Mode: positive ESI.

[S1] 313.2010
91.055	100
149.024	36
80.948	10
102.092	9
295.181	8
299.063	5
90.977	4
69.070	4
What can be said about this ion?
By mass alone: 102.092 C5H12NO+, 91.055 C7H7+. Commonly read as 91.055 (benzyl or tropylium), though other structures fit. RT 13.3 min.

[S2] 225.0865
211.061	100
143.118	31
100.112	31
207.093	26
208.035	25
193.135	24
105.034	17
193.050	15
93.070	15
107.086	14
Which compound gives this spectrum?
By mass alone: 100.112 C6H14N+, 93.070 C7H9+. RT 14.0 min.

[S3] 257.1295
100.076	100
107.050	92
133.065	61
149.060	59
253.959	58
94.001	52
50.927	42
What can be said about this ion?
Tentative composition C15H17N2O2+. A better scan would help confirm this. RT 10.1 min.
Annotated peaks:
m/z 100.076 C5H10NO+
m/z 107.050 C7H7O+
m/z 133.065 C9H9O+
m/z 149.060 C9H9O2+

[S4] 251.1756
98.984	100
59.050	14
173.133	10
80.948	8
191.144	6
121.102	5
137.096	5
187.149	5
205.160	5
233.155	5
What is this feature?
By mass alone: 173.133 C13H17+, 121.102 C9H13+, 59.050 C3H7O+. RT 13.8 min.

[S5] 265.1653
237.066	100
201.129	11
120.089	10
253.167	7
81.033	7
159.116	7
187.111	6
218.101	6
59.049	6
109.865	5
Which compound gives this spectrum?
Tentative composition C12H25O6+. A better scan would help confirm this. Some main peaks are unassigned, so the spectrum may be mixed. RT 9.8 min.

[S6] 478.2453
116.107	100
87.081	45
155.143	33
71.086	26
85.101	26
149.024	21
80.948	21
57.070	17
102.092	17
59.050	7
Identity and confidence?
Ranked ion formulas (unconfirmed): C25H36NO8+ (score 0.72, explains 77%). Assuming C25H36NO8+: main product ions: 155.143 C10H19O+, 149.024 C8H5O3+, 87.081 C5H11O+, 85.101 C6H13+, 71.086 C5H11+, 59.050 C3H7O+, 57.070 C4H9+. RT 15.5 min.

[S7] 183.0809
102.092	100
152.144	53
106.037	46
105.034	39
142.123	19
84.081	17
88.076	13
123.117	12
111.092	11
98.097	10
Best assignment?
Neutral losses: C6H6 to 105.034. By mass alone: 111.092 C6H11N2+, 102.092 C5H12NO+, 88.076 C4H10NO+. RT 15.3 min.

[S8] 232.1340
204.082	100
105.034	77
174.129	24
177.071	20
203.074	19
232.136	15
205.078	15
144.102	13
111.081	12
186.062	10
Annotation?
By mass alone: 174.129 C12H16N+, 111.081 C7H11O+. RT 14.6 min.

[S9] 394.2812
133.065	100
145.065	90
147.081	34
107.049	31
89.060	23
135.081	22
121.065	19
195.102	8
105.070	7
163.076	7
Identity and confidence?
Ranked ion formulas (unconfirmed): C19H40NO7+ (score 0.80, explains 90%). The first would be C19H36O7 as [M+NH4]+. Assuming C19H40NO7+: fragments: 195.102 C11H15O3+, 163.076 C10H11O2+, 147.081 C10H11O+, 145.065 C10H9O+, 135.081 C9H11O+, 133.065 C9H9O+, 121.065 C8H9O+, 107.049 C7H7O+, 105.070 C8H9+, 89.060 C4H9O2+. RT 19.5 min.

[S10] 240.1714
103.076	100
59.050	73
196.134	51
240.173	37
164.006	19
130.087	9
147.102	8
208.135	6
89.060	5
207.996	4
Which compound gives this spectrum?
The ion is C12H22N3O2+. A better scan would help confirm this. RT 10.2 min.
Annotated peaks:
m/z 59.050 C3H7O+
m/z 103.076 C5H11O2+
m/z 130.087 C6H12NO2+
m/z 196.134 C11H18NO2+ (loss of CH4N2)
m/z 240.173 C12H22N3O2+ (precursor)

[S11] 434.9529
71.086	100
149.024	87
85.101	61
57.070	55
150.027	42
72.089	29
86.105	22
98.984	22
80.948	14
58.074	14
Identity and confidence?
By mass alone: 85.101 C6H13+, 71.086 C5H11+, 57.070 C4H9+. RT 16.3 min.

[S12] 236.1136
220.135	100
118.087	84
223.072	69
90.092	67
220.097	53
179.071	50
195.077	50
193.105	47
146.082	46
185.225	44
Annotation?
The ion is C9H18NO6+. A better scan would help confirm this. Some main peaks are unassigned, so the spectrum may be mixed. RT 10.0 min.

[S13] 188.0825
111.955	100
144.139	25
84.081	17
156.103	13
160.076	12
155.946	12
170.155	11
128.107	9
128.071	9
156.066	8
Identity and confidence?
By mass alone: 128.107 C7H14NO+, 84.081 C5H10N+. Commonly read as 84.081 (lysine or pipecolate immonium), though other structures fit. RT 11.6 min.

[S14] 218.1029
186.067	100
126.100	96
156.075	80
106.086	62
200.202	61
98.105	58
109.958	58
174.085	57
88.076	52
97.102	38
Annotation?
By mass alone: 106.086 C4H12NO2+, 88.076 C4H10NO+. RT 14.8 min.

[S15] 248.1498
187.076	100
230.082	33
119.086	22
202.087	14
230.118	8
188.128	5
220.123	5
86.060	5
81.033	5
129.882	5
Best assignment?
The ion is C11H22NO5+. A better scan would help confirm this. Some main peaks are unassigned, so the spectrum may be mixed. RT 10.2 min.

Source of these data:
Instrument: Q Exactive
Preparation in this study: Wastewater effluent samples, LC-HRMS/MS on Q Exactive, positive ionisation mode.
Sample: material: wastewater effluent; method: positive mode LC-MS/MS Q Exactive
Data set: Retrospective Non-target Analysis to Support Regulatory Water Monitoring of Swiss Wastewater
